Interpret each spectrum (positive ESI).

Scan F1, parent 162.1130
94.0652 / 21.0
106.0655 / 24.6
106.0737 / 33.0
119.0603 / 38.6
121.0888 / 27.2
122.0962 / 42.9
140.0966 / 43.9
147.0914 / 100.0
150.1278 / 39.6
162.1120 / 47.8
Tentative composition C7H16NO3+. This scan alone may not settle the call. Some main peaks are unassigned, so the spectrum may be mixed. It comes off at 331 s.

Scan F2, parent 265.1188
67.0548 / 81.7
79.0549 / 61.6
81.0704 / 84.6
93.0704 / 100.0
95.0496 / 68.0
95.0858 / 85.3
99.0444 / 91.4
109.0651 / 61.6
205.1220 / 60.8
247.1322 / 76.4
Tentative composition C13H17N2O4+. This scan alone may not settle the call. It comes off at 331 s.
Structure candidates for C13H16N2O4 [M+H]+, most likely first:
Phenylacetylglutamine, NC(=O)CCC(NC(=O)Cc1ccccc1)C(=O)O 17%
not listed 83%
Assigned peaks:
109.0651: C7H9O+
99.0444: C5H7O2+
95.0858: C7H11+
95.0496: C6H7O+
93.0704: C7H9+
81.0704: C6H9+
79.0549: C6H7+
67.0548: C5H7+

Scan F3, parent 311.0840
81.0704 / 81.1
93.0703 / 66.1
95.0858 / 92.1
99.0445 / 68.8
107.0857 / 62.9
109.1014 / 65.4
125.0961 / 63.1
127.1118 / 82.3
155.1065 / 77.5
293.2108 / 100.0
By mass alone: 109.1014 C8H13+, 107.0857 C8H11+, 95.0858 C7H11+, 93.0703 C7H9+, 81.0704 C6H9+. No confident formula. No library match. It comes off at 330 s.

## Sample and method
Source given for the study: chemicals
Acquired on: Q Exactive Plus
Setting: Metal surface
Material: hydroxybupropion
Time: 2880 min
Dose: 0.1 uM
Dataset: Swabbing Project Massive Documents data
